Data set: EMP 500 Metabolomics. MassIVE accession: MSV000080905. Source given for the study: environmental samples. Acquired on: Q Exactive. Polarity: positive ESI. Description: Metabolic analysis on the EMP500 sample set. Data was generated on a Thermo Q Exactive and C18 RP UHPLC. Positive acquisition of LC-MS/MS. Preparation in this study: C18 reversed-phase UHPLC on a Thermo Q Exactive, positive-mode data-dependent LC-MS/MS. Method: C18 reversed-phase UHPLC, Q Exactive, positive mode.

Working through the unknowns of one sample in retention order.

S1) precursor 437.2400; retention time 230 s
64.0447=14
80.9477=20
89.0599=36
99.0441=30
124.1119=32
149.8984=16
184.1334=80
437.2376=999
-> By mass alone: 124.1119 C8H14N+, 99.0441 C5H7O2+, 89.0599 C4H9O2+.

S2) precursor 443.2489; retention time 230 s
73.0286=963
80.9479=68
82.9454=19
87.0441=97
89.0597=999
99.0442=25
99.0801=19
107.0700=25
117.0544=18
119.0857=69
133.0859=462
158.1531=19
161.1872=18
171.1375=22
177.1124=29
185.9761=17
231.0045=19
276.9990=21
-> Likely formula C19H38O11 ([M+H]+, ion C19H39O11+).
Peak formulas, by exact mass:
73.0286 C3H5O2+
87.0441 C4H7O2+
89.0597 C4H9O2+
119.0857 C9H11+
Ranked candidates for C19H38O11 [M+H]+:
O=COCCOCCOCCOCCOCCOCCOCCOCCOCCO (in silico): 0.17
O=C(O)CCOCCOCCOCCOCCOCCOCCOCCOCCO: 0.05
not listed: 0.78

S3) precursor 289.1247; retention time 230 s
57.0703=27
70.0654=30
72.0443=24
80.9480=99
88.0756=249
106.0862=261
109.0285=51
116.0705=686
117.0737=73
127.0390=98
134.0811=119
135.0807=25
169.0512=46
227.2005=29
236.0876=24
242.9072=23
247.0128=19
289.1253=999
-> Ion formula probably C11H22NaO7+. This ion alone may not settle the call. Some main peaks are unassigned, so the spectrum may be mixed.

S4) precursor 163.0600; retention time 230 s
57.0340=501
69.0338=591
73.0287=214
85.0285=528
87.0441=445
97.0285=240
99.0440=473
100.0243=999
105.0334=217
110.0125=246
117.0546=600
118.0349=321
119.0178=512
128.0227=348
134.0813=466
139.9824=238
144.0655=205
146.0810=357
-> Ion formula probably C6H11O5+.

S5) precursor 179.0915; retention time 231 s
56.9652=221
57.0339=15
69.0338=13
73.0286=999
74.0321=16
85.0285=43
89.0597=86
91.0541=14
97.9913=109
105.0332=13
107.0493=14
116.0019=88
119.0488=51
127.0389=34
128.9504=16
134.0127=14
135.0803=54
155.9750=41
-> Ion formula probably C7H15O5+.
Peak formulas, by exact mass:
73.0286 C3H5O2+
85.0285 C4H5O2+
89.0597 C4H9O2+
Ranked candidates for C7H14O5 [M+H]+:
2-[2-(2-hydroxyethoxy)ethoxy]ethyl formate, O=COCCOCCOCCO: 0.40
not listed: 0.60

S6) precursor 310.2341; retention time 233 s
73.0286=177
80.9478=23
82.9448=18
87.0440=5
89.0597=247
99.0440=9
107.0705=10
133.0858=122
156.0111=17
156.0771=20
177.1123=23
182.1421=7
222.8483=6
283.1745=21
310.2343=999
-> Ion formula probably C16H33NNaO3+. This ion alone may not settle the call.
Peak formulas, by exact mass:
73.0286 C3H5O2+
310.2343 C16H33NNaO3+ precursor

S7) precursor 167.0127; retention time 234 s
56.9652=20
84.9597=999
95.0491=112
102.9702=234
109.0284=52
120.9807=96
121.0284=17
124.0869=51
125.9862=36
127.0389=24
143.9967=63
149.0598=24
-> Reads as inorganic or metal-containing ion.

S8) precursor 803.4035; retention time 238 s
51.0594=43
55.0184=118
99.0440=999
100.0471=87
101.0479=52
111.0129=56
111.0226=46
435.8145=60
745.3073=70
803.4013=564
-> By mass alone: 99.0440 C5H7O2+, 55.0184 C3H3O+.

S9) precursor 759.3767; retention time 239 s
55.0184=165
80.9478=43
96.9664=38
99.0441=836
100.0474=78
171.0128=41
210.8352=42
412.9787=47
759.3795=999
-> Tentative formulas, best first: C30H64O19P+ (66% of fragment height); C35H60NaO16+ (66% of fragment height). By mass alone: 99.0441 C5H7O2+, 55.0184 C3H3O+.

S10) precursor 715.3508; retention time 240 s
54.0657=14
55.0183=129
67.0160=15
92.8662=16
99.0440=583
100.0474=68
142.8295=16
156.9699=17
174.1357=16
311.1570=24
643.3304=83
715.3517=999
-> By mass alone: 99.0440 C5H7O2+, 55.0183 C3H3O+.

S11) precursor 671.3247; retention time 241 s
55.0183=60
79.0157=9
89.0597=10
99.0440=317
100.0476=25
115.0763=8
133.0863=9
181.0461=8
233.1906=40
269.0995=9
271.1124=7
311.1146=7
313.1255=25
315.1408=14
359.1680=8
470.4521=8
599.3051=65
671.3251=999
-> By mass alone: 99.0440 C5H7O2+, 55.0183 C3H3O+.

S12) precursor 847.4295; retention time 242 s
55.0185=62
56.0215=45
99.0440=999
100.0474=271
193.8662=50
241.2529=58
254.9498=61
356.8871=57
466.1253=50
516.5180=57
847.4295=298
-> By mass alone: 99.0440 C5H7O2+, 55.0185 C3H3O+.

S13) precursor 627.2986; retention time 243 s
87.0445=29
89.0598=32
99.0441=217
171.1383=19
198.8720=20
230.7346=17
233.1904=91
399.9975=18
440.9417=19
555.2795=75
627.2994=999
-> Likely formula C29H48O13 ([M+Na]+, ion C29H48NaO13+). A better scan would help confirm this.
Peak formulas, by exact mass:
87.0445 C4H7O2+
89.0598 C4H9O2+
99.0441 C5H7O2+
171.1383 C10H19O2+
233.1904 C16H25O+
627.2994 C29H48NaO13+ precursor

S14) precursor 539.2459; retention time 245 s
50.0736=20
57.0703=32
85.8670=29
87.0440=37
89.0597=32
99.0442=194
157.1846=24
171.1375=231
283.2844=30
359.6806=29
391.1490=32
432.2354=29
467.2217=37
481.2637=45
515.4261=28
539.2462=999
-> Likely formula C25H40O11 ([M+Na]+, ion C25H40NaO11+). This ion alone may not settle the call.
Peak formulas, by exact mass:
57.0703 C4H9+
87.0440 C4H7O2+
89.0597 C4H9O2+
99.0442 C5H7O2+
171.1375 C10H19O2+
432.2354 C21H36O9+•
539.2462 C25H40NaO11+ precursor

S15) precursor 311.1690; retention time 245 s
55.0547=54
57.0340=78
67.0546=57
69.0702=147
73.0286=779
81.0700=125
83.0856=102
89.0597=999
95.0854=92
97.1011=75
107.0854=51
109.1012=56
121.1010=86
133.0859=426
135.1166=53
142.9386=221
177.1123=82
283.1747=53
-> Likely formula C13H26O8 ([M+H]+, ion C13H27O8+).
Peak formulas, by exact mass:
55.0547 C4H7+
57.0340 C3H5O+
67.0546 C5H7+
69.0702 C5H9+
73.0286 C3H5O2+
81.0700 C6H9+
83.0856 C6H11+
89.0597 C4H9O2+
95.0854 C7H11+
97.1011 C7H13+
107.0854 C8H11+
109.1012 C8H13+
121.1010 C9H13+
135.1166 C10H15+
177.1123 C8H17O4+
283.1747 C12H27O7+
Ranked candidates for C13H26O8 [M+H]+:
O=COCCOCCOCCOCCOCCOCCO: 0.48
O=C(O)CCOCCOCCOCCOCCOCCO: 0.04
not listed: 0.48

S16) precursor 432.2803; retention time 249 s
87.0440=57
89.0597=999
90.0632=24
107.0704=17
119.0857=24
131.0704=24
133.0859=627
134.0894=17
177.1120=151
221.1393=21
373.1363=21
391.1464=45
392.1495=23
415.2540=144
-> Likely Nonaethylene glycol, OCCOCCOCCOCCOCCOCCOCCOCCOCCO (C18H38O10, [M+NH4]+). Class: Organooxygen compounds.
Peak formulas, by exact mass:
87.0440 C4H7O2+
89.0597 C4H9O2+
177.1120 C8H17O4+
415.2540 C18H39O10+
Ranked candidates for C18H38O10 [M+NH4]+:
Nonaethylene glycol, OCCOCCOCCOCCOCCOCCOCCOCCOCCO: 0.88
not listed: 0.12

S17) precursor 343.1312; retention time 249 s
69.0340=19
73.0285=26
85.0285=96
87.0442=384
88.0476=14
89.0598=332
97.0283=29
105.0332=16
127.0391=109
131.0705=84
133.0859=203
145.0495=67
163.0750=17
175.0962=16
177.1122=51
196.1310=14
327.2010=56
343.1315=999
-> Tentative formulas, best first: C16H24O6P+ (83% of fragment height); C15H23N2O5S+ (85% of fragment height). By mass alone: 131.0705 C6H11O3+, 127.0391 C6H7O3+, 97.0283 C5H5O2+, 89.0598 C4H9O2+, 87.0442 C4H7O2+, 85.0285 C4H5O2+, 73.0285 C3H5O2+.

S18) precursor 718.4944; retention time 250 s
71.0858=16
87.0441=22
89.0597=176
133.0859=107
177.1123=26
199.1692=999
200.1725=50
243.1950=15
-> Tentatively CCCCCCCCCC(=O)OCCOCCOCCOCCOCCOCCOCCOCCOCCOCCOCCOCCO (C34H68O14, [M+NH4]+). Class: Fatty Acyls.
Peak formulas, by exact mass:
89.0597 C4H9O2+
199.1692 C12H23O2+
Ranked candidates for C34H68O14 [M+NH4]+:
CCCCCCCCCC(=O)OCCOCCOCCOCCOCCOCCOCCOCCOCCOCCOCCOCCO: 0.63
not listed: 0.37

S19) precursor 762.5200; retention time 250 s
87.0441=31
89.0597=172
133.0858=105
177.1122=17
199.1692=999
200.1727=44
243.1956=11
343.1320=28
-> Likely CCCCCCCCCC(=O)OCCOCCOCCOCCOCCOCCOCCOCCOCCOCCOCCOCCOCCO (C36H72O15, [M+NH4]+). Class: Fatty Acyls.
Peak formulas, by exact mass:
89.0597 C4H9O2+
199.1692 C12H23O2+
Ranked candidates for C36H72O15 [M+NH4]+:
CCCCCCCCCC(=O)OCCOCCOCCOCCOCCOCCOCCOCCOCCOCCOCCOCCOCCO: 0.73
not listed: 0.27

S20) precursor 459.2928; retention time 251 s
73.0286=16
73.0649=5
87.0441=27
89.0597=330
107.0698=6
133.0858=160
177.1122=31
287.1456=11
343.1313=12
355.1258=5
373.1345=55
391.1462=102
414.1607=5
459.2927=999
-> By mass alone: 89.0597 C4H9O2+, 87.0441 C4H7O2+.

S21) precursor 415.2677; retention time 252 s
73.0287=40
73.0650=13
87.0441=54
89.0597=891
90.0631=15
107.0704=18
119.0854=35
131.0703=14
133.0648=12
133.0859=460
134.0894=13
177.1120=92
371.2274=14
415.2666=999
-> Tentative formulas, best first: C22H39O7+ (89% of fragment height). By mass alone: 89.0597 C4H9O2+, 87.0441 C4H7O2+.

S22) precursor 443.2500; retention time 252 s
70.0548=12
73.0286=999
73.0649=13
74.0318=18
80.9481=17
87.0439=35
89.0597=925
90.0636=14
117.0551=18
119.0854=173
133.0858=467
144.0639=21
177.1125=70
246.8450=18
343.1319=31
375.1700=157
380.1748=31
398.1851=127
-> Likely formula C19H38O11 ([M+H]+, ion C19H39O11+).
Peak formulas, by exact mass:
73.0286 C3H5O2+
89.0597 C4H9O2+
119.0854 C9H11+
177.1125 C8H17O4+
Ranked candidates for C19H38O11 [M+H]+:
O=COCCOCCOCCOCCOCCOCCOCCOCCOCCO (in silico): 0.17
O=C(O)CCOCCOCCOCCOCCOCCOCCOCCOCCO: 0.05
not listed: 0.78

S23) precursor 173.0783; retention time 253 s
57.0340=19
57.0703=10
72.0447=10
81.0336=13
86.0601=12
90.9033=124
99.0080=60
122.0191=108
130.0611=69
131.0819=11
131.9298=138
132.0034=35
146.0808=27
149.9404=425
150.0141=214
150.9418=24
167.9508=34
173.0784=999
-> Ion formula probably C6H14NaO4+. A better scan would help confirm this. Some main peaks are unassigned, so the spectrum may be mixed.

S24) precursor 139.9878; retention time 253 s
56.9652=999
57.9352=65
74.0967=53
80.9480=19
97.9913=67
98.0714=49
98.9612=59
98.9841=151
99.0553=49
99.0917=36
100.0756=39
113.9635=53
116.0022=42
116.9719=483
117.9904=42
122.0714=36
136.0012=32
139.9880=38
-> Reads as inorganic or metal-containing ion.

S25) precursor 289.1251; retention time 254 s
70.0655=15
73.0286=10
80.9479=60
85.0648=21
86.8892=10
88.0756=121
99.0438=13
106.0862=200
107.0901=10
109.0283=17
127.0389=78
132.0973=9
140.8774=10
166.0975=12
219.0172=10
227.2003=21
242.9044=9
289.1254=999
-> Composition C11H22NaO7+; not identified further. This ion alone may not settle the call.
